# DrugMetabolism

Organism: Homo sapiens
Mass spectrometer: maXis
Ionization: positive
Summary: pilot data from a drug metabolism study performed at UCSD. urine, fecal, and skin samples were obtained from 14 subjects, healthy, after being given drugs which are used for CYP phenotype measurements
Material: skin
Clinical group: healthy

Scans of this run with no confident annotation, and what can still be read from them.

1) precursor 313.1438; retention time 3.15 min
strong (>30%): 149.0584 [C9H9O2+] 211.0737 [C14H11O2+] 237.0907 [C16H13O2+ (C3H8O2 lost)] 253.0865 [C16H13O3+ (C3H8O lost)] 277.1206 [C19H17O2+ (2 H2O lost)] 295.1310 [C19H19O3+ (H2O lost)]
medium (5-30%): 105.0329 [C7H5O+] 150.0590 199.0787 212.0780 236.0707 238.0933 249.0921 [C17H13O2+ (C2H8O2 lost)] 251.1119 253.1207 [C17H17O2+ (C2H4O2 lost)] 254.0900 262.1019 278.1241 279.1351 296.1360
weak (<5%): 207.1230 231.1166 [C18H15+ (CH6O4 lost)]
Result: C19H21O4+; most likely C19H20O4 as [M+H]+. No structure assigned.

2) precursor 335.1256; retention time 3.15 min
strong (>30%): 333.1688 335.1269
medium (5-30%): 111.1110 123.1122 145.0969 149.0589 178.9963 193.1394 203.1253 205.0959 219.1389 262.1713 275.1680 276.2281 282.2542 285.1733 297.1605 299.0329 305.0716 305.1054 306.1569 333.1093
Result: The ion is C19H20NaO4+. This ion alone may not settle the call. Much of the strong signal is not assigned to this ion.

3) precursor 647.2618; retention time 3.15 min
strong (>30%): 337.1060
medium (5-30%): 233.0776 335.1259 336.1337 338.1028 340.1048 353.1336
weak (<5%): 163.0770 221.0762 307.1675 324.1200 326.6820 331.1555 333.1917 335.2035 336.2307 337.0407 339.1816 [C18H27O6+] 431.2523 560.9809 622.0305 644.0209
Result: The ion is C38H40NaO8+. A better scan would help confirm this.
Ranked candidates for C19H20O4 [2M+Na]+: O=C1CCc2ccc(O)c(c2)-c2cc(ccc2O)CCC(O)C1 12%; O=C1CCCCc2ccc(O)c(c2)-c2cc(ccc2O)CC1O 4%; something else 84%

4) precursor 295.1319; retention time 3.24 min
strong (>30%): 131.0464 132.0528 211.0741 [C14H11O2+ (C5H8O lost)] 237.0898 [C16H13O2+ (C3H6O lost)] 253.0877 253.1192 [C17H17O2+ (C2H2O lost)] 295.1327 [C19H19O3+ (precursor)]
medium (5-30%): 107.0434 119.0812 121.0599 127.1068 133.0571 163.0764 [C10H11O2+] 199.0757 [C13H11O2+ (C6H8O lost)] 212.0732 238.0914 241.0822 247.1053 254.1287 275.1980 293.1706 293.2147
Result: Tentative composition C19H19O3+.

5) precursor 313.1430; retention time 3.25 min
strong (>30%): 211.0738 [C14H11O2+]
medium (5-30%): 131.0453 132.0520 149.0568 199.0727 [C13H11O2+] 212.0774 225.0897 [C15H13O2+ (C4H8O2 lost)] 237.0903 [C16H13O2+ (C3H8O2 lost)] 253.0849 [C16H13O3+ (C3H8O lost)] 253.1223 [C17H17O2+ (C2H4O2 lost)] 254.1256 293.1187 295.1322 [C19H19O3+ (H2O lost)]
weak (<5%): 226.0940 238.0943 241.0817 254.0919 265.1202 269.1186 294.1175 296.1359 311.1283
Result: C19H21O4+; most likely C19H20O4 as [M+H]+. No structure assigned.

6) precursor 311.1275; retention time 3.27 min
strong (>30%): 211.0755 [C14H11O2+] 311.1297 [C19H19O4+ (precursor)]
medium (5-30%): 123.0378 127.0733 [C7H11O2+] 132.0554 155.1036 168.0460 183.0798 [C13H11O+] 192.0261 212.0775 229.0535 240.0695 247.1115 [C18H15O+ (CH2O2 + H2O lost)] 253.0867 [C16H13O3+ (C3H6O lost)] 277.1177 281.1625 285.0637 293.1245 294.1299 295.2065 309.1697 309.2015
Result: Tentative composition C19H19O4+.

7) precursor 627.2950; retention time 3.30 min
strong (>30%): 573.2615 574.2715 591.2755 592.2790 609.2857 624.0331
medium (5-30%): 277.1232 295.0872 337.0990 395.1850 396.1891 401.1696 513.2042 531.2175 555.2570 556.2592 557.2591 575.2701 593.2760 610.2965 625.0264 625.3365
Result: Neutral losses: H2O to 609.2857, 2 H2O to 591.2755, 3 H2O to 573.2615. No confident formula. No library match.

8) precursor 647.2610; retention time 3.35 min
strong (>30%): 332.1156 335.1241 336.1295 337.1064
medium (5-30%): 185.1026 295.1307 329.1931 333.1260 333.1641 333.1892 334.1095 335.1760 335.2185 338.1111 339.1646 487.1838 488.1885 489.1798 [C36H25O2+] 489.2177 490.1755 644.0109 645.2960
Result: Tentative composition C38H40NaO8+. A better scan would help confirm this.
